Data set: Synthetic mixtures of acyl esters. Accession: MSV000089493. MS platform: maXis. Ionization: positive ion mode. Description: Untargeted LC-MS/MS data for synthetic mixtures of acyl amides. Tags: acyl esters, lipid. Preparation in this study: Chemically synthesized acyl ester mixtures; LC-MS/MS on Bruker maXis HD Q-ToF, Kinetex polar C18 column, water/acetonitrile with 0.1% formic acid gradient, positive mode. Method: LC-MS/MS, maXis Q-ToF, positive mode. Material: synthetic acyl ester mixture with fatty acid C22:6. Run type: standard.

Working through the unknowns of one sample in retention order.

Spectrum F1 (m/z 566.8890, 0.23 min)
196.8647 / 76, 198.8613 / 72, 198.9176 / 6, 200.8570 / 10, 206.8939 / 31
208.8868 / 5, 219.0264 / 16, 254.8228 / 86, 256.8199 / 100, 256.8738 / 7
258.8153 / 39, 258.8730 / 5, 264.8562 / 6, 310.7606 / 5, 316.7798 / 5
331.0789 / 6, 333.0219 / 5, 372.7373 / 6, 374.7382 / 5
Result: Reads as inorganic or metal-containing ion. Estimated probability 0.80.

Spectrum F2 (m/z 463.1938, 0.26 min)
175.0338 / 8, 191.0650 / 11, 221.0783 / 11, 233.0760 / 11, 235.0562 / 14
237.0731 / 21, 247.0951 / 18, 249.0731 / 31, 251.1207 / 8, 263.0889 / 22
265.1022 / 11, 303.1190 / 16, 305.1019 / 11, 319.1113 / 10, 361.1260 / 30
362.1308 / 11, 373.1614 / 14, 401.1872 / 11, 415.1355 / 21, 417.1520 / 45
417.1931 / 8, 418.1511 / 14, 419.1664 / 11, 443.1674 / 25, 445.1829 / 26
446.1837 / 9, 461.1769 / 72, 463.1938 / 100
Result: Ion formula probably C22H32NaO9+. Estimated probability 0.57.
Peaks: 463.1938 = C22H32NaO9+ precursor | 445.1829 = C22H30NaO8+ loss of H2O | 417.1520 = C20H26NaO8+ loss of C2H6O | 361.1260 = C19H21O7+ loss of C3H11NaO2 | 305.1019 = C16H17O6+ loss of C6H15NaO3 | 303.1190 = C15H20NaO5+ loss of C7H12O4 | 265.1022 = C12H18NaO5+ loss of C10H14O4 | 263.0889 = C12H16NaO5+ | 249.0731 = C11H14NaO5+ | 247.0951 = C14H15O4+ | 237.0731 = C10H14NaO5+ | 235.0562 = C10H12NaO5+ | 221.0783 = C10H14NaO4+

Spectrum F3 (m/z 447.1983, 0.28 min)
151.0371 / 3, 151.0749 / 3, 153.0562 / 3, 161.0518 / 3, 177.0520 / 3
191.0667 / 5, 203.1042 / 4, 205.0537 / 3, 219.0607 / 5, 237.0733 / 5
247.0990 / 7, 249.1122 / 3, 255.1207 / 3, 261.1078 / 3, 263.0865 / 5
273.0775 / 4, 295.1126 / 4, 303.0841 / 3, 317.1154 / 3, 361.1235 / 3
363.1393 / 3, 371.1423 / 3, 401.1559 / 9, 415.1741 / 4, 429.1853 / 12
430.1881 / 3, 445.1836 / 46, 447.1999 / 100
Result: Losses from the precursor: H2O to 429.1853, C2H6O to 401.1559. No formula scored well. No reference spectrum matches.

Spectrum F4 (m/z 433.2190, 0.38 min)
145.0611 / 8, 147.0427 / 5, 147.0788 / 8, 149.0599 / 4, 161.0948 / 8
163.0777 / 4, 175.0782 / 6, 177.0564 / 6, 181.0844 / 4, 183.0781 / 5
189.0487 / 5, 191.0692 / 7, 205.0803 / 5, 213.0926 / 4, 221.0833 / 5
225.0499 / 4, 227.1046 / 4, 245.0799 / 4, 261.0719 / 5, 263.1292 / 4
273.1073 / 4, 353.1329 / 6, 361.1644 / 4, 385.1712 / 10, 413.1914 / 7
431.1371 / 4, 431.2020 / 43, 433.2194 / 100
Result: Ion formula probably C22H34NaO7+. Another ion of the same compound would help confirm this.

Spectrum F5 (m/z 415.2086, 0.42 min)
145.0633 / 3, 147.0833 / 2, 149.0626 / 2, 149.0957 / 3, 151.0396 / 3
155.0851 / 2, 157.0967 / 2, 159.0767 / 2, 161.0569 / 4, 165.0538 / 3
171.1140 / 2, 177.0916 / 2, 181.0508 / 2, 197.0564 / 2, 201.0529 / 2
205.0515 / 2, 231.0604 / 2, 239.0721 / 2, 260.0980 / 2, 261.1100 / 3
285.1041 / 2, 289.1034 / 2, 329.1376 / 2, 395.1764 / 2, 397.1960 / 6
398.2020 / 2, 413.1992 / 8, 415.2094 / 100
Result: Ion formula probably C22H32NaO6+.

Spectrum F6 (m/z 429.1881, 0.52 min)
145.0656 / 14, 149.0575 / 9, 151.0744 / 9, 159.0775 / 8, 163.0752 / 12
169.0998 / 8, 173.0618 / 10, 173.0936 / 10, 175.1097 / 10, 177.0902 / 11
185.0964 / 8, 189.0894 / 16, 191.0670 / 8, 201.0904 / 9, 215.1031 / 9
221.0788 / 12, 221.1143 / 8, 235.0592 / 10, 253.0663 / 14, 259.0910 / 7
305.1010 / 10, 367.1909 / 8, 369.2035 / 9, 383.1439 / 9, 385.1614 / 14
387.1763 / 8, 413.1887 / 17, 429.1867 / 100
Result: Ion formula probably C22H30NaO7+. Estimated probability 0.83.
Peaks: 429.1867 = C22H30NaO7+ precursor | 387.1763 = C20H28NaO6+ loss of C2H2O | 383.1439 = C20H24NaO6+ loss of C2H6O | 305.1010 = C16H17O6+ loss of C6H13NaO | 253.0663 = C10H14NaO6+ loss of C12H16O | 235.0592 = C12H11O5+ loss of C10H19NaO2 | 221.1143 = C11H18NaO3+ | 215.1031 = C12H16NaO2+ | 201.0904 = C13H13O2+ | 191.0670 = C9H12NaO3+ | 189.0894 = C12H13O2+ | 177.0902 = C11H13O2+ | 173.0936 = C10H14NaO+ | 169.0998 = C13H13+ | 163.0752 = C10H11O2+ | 159.0775 = C9H12NaO+ | 151.0744 = C9H11O2+ | 149.0575 = C7H10NaO2+

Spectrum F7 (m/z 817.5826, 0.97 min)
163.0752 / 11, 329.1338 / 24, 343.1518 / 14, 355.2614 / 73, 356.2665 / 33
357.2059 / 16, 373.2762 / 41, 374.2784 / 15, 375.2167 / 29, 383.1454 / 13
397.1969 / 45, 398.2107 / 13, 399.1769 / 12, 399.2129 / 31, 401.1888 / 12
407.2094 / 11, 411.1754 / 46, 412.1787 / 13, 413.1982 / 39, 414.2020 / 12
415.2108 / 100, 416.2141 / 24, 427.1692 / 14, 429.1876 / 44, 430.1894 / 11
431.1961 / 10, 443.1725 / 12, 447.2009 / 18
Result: Composition C48H81O10+; not identified further. A better scan would help confirm this.

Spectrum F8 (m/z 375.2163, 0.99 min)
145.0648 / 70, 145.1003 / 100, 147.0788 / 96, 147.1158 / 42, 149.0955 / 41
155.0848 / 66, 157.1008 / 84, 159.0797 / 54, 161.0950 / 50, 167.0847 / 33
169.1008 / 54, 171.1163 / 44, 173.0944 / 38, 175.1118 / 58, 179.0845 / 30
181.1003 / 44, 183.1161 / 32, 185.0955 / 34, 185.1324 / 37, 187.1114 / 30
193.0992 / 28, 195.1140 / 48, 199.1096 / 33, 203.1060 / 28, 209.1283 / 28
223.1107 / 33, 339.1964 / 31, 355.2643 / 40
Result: Ion C22H31O5+, likely [M+H]+ of C22H30O5; structure open. Estimated probability 0.84.
Peaks: 203.1060 = C13H15O2+ loss of C9H16O3 | 187.1114 = C13H15O+ loss of C9H16O4 | 185.1324 = C14H17+ loss of C8H14O5 | 185.0955 = C13H13O+ loss of C9H18O4 | 183.1161 = C14H15+ loss of C8H16O5 | 181.1003 = C14H13+ loss of C8H18O5 | 179.0845 = C14H11+ loss of C8H20O5 | 175.1118 = C12H15O+ | 173.0944 = C12H13O+ | 171.1163 = C13H15+ | 169.1008 = C13H13+ | 167.0847 = C13H11+ | 161.0950 = C11H13O+ | 159.0797 = C11H11O+ | 155.0848 = C12H11+ | 149.0955 = C10H13O+ | 147.1158 = C11H15+ | 147.0788 = C10H11O+ | 145.0648 = C10H9O+
